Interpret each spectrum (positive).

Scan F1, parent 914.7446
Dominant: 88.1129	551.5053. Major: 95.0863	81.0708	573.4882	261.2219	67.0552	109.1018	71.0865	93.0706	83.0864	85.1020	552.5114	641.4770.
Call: Fragments with one fitting formula: 109.1018 C8H13+, 95.0863 C7H11+, 93.0706 C7H9+, 88.1129 C5H14N+, 85.1020 C6H13+, 83.0864 C6H11+, 81.0708 C6H9+, 71.0865 C5H11+, 67.0552 C5H7+. Formula: undetermined. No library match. Eluted at 937 s.

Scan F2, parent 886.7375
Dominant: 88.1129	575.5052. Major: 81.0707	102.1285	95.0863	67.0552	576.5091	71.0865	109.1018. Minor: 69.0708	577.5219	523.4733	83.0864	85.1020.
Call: Fragments with one fitting formula: 109.1018 C8H13+, 102.1285 C6H16N+, 95.0863 C7H11+, 88.1129 C5H14N+, 85.1020 C6H13+, 83.0864 C6H11+, 81.0707 C6H9+, 71.0865 C5H11+, 69.0708 C5H9+, 67.0552 C5H7+. Formula: undetermined. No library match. Eluted at 938 s.

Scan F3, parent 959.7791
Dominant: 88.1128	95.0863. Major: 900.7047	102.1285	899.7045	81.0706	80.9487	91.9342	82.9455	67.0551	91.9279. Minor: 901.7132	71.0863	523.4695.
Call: Best ion formula, uncertain: C61H103N2O6+. Another ion of the same compound would help confirm this. Confidence 0.82. Eluted at 938 s.
Annotated peaks: m/z 67.0551 C5H7+; m/z 71.0863 C5H11+; m/z 81.0706 C6H9+; m/z 88.1128 C5H14N+; m/z 95.0863 C7H11+; m/z 102.1285 C6H16N+; m/z 901.7132 C57H93N2O6+ loss of C4H10

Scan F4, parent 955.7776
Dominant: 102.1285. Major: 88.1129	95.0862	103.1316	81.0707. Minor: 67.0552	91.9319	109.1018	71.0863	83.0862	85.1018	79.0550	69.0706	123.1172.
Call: Ion formula C61H104NaO6+; adduct and structure open. Another ion of the same compound would help confirm this. Some main peaks are unassigned, so the spectrum may be mixed. Eluted at 938 s.

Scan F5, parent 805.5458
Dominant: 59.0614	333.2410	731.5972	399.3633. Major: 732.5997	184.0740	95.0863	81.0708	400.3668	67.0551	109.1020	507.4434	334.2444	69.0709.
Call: Fragments with one fitting formula: 109.1020 C8H13+, 95.0863 C7H11+, 81.0708 C6H9+, 69.0709 C5H9+, 67.0551 C5H7+, 59.0614 C2H7N2+. Formula: undetermined. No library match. Eluted at 938 s.

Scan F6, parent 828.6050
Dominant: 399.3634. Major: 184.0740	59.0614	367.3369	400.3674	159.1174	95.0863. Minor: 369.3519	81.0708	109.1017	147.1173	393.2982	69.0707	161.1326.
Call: Fragments with one fitting formula: 109.1017 C8H13+, 95.0863 C7H11+, 81.0708 C6H9+, 69.0707 C5H9+, 59.0614 C2H7N2+. Formula: undetermined. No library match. Eluted at 938 s.

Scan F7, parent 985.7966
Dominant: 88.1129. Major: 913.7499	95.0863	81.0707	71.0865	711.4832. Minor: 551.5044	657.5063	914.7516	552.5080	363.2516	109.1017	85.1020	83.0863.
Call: Best ion formula, uncertain: C63H105N2O6+. Another ion of the same compound would help confirm this. Confidence 0.83. Eluted at 939 s.
Annotated peaks: m/z 71.0865 C5H11+; m/z 81.0707 C6H9+; m/z 83.0863 C6H11+; m/z 85.1020 C6H13+; m/z 88.1129 C5H14N+; m/z 95.0863 C7H11+; m/z 109.1017 C8H13+; m/z 363.2516 C17H35N2O6+; m/z 551.5044 C35H67O4+; m/z 657.5063 C43H65N2O3+; m/z 913.7499 C59H97N2O5+ loss of C4H8O

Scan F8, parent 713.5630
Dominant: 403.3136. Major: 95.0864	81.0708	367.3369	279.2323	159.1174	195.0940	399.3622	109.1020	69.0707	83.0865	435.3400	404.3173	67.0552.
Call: Fragments with one fitting formula: 109.1020 C8H13+, 95.0864 C7H11+, 83.0865 C6H11+, 81.0708 C6H9+, 69.0707 C5H9+, 67.0552 C5H7+. Formula: undetermined. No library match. Eluted at 939 s.

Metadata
Sample origin: Homo sapiens
Mass spectrometer: Q-Exactive
Preparation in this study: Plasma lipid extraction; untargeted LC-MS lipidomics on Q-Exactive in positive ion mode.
Method: positive mode LC-MS, Q-Exactive
Clinical group: early-stage lung cancer
Material: plasma
Project: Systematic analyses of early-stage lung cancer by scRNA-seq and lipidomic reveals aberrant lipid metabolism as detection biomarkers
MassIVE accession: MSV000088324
